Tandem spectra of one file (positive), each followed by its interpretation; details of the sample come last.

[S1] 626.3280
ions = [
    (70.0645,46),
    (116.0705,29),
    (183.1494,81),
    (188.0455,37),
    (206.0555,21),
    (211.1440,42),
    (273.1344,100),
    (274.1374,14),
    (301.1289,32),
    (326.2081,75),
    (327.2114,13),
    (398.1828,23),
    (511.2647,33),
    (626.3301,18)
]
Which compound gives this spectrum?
C31H44N7O7+; most likely C31H43N7O7 as [M+H]+. No structure assigned. (p = 0.81). Retention time: 8.4 min.
Peaks: m/z 626.3301 C31H44N7O7+ precursor | m/z 511.2647 C26H35N6O5+ | m/z 398.1828 C22H26N2O5+• | m/z 326.2081 C17H24N7+ | m/z 301.1289 C15H17N4O3+ | m/z 273.1344 C14H17N4O2+ | m/z 211.1440 C11H19N2O2+ | m/z 206.0555 C9H8N3O3+ | m/z 188.0455 C9H6N3O2+ | m/z 183.1494 C10H19N2O+ | m/z 116.0705 C5H10NO2+ | m/z 70.0645 C4H8N+

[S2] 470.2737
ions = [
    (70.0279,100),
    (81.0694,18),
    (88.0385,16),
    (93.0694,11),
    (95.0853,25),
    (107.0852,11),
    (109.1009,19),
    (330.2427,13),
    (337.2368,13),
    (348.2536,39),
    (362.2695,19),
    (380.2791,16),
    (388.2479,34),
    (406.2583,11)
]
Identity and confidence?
C24H40NO8+; most likely C24H39NO8 as [M+H]+. No structure assigned. (p = 0.80). Retention time: 10.0 min.
Peaks: m/z 406.2583 C23H36NO5+ (CH2O2 + H2O lost) | m/z 388.2479 C23H34NO4+ (CH6O4 lost) | m/z 380.2791 C22H38NO4+ (C2H2O4 lost) | m/z 337.2368 C20H33O4+ | m/z 330.2427 C21H32NO2+ | m/z 109.1009 C8H13+ | m/z 107.0852 C8H11+ | m/z 95.0853 C7H11+ | m/z 93.0694 C7H9+ | m/z 88.0385 C3H6NO2+ | m/z 81.0694 C6H9+ | m/z 70.0279 C3H4NO+

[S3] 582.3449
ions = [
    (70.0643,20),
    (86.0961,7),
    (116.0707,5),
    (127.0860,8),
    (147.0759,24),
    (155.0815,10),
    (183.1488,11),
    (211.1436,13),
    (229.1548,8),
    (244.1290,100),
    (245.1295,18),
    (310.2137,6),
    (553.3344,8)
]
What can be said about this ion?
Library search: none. No confident formula. Small ions: 155.0815 C7H11N2O2+, 147.0759 C5H11N2O3+, 127.0860 C6H11N2O+, 116.0707 C5H10NO2+, 86.0961 C5H12N+, 70.0643 C4H8N+. Often a marker: 70.0643 (proline immonium); isomers are possible. Retention time: 7.3 min.

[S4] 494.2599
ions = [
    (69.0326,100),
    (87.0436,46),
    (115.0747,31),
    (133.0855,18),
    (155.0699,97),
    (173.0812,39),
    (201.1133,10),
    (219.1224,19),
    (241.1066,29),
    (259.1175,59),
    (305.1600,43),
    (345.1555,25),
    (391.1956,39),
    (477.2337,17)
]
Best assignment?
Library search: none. No confident formula. Mass differences fit NH3 to 477.2337. Small ions: 155.0699 C8H11O3+, 133.0855 C6H13O3+, 115.0747 C6H11O2+, 87.0436 C4H7O2+. Often a marker: 133.0855 (polyethylene glycol unit); isomers are possible. Retention time: 9.3 min.

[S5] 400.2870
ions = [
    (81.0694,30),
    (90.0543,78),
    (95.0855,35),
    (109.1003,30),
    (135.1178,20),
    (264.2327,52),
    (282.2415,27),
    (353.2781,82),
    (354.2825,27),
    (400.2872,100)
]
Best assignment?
Ion formula probably C21H39N2O5+. Likely class: Carboxylic acids and derivatives. The selected precursor is its M+1 isotope peak. (p = 0.72). Retention time: 7.4 min.

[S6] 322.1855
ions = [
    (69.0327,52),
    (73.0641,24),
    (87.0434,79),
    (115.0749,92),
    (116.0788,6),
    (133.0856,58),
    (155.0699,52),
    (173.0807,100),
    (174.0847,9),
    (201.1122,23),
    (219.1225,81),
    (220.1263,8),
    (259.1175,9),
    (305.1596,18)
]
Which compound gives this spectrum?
Tentatively CCOC(=O)CC(C)OC(=O)CC(C)OC(=O)CC(C)O (C14H24O7, [M+NH4]+). Likely class: Carboxylic acids and derivatives. (p = 0.54). Retention time: 7.1 min.
Structure candidates for C14H24O7 [M+NH4]+, most likely first: 54% CCOC(=O)CC(C)OC(=O)CC(C)OC(=O)CC(C)O | 46% other
Peaks: m/z 259.1175 C12H19O6+ (C2H9NO lost) | m/z 219.1225 C10H19O5+ | m/z 201.1122 C10H17O4+ | m/z 173.0807 C8H13O4+ | m/z 155.0699 C8H11O3+ | m/z 133.0856 C6H13O3+ | m/z 115.0749 C6H11O2+ | m/z 87.0434 C4H7O2+ | m/z 73.0641 C4H9O+ | m/z 69.0327 C4H5O+

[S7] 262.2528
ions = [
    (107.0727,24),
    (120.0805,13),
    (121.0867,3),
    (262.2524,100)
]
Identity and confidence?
C18H32N+; most likely C18H31N as [M+H]+. No structure assigned. Likely class: Pyridines and derivatives. (p = 0.79). Retention time: 11.1 min.
Structure candidates for C18H31N [M+H]+, most likely first: 9% 2-dodecyl-4-methylpyridine, CCCCCCCCCCCCc1cc(C)ccn1 | 4% 2-dodecyl-6-methylpyridine, CCCCCCCCCCCCc1cccc(C)n1 (in silico) | 87% other
Peaks: m/z 262.2524 C18H32N+ precursor | m/z 120.0805 C8H10N+ | m/z 107.0727 C7H9N+•

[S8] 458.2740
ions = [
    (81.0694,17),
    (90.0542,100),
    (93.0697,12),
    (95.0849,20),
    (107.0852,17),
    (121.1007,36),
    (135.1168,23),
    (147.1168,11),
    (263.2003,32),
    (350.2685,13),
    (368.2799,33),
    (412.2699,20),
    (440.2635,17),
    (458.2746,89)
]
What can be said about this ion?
C23H40NO8+; most likely C23H39NO8 as [M+H]+. No structure assigned. (p = 0.85). Retention time: 9.0 min.
Peaks: m/z 458.2746 C23H40NO8+ precursor | m/z 440.2635 C23H38NO7+ (H2O lost) | m/z 350.2685 C21H36NO3+ | m/z 263.2003 C17H27O2+ | m/z 147.1168 C11H15+ | m/z 135.1168 C10H15+ | m/z 121.1007 C9H13+ | m/z 107.0852 C8H11+ | m/z 95.0849 C7H11+ | m/z 93.0697 C7H9+ | m/z 90.0542 C3H8NO2+ | m/z 81.0694 C6H9+

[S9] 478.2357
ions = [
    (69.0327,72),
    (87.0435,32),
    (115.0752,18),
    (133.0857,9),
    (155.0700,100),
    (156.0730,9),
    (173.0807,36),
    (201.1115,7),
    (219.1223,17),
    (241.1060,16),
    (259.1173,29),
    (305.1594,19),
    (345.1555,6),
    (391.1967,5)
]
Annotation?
C22H37O11+; most likely C22H36O11 as [M+H]+. No structure assigned. Likely class: Carboxylic acids and derivatives. The selected precursor is its M+1 isotope peak. (p = 0.87). Retention time: 9.4 min.

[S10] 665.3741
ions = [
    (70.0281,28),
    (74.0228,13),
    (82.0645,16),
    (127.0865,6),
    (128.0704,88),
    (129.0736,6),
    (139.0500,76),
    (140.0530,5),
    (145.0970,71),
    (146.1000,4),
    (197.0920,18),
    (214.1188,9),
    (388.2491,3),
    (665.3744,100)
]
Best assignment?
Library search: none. No confident formula. Small ions: 145.0970 C6H13N2O2+, 139.0500 C6H7N2O2+, 128.0704 C6H10NO2+, 127.0865 C6H11N2O+, 82.0645 C5H8N+, 74.0228 C2H4NO2+, 70.0281 C3H4NO+. Retention time: 9.1 min.

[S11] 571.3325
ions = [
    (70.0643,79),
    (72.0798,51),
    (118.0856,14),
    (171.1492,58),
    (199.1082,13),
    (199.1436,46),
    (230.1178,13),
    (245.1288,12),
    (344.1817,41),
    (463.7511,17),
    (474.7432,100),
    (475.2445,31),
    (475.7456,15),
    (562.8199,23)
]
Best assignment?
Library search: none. No confident formula. Small ions: 171.1492 C9H19N2O+, 118.0856 C5H12NO2+, 70.0643 C4H8N+. Often a marker: 70.0643 (proline immonium); isomers are possible. Retention time: 6.7 min.

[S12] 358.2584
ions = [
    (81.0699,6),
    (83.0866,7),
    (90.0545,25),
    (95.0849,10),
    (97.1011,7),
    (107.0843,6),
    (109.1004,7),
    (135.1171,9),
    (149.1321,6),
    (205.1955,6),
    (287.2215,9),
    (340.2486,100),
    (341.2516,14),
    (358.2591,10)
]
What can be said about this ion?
C19H36NO5+; most likely C19H35NO5 as [M+H]+. No structure assigned. Retention time: 9.7 min.

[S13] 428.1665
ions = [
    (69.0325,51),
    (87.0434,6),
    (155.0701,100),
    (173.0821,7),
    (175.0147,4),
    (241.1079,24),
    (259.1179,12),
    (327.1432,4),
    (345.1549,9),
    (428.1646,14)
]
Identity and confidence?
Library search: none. No confident formula. Small ions: 155.0701 C8H11O3+, 87.0434 C4H7O2+. Retention time: 10.0 min.

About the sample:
Sample origin: Burkholderia cenocepacia
MS platform: impact II
Preparation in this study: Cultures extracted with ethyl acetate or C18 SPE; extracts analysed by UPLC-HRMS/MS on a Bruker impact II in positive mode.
Sample metadata: extract: C18 SPE; medium: M9 minimal medium; method: positive mode, impact II; strain: J2315; genotype: wild type
Data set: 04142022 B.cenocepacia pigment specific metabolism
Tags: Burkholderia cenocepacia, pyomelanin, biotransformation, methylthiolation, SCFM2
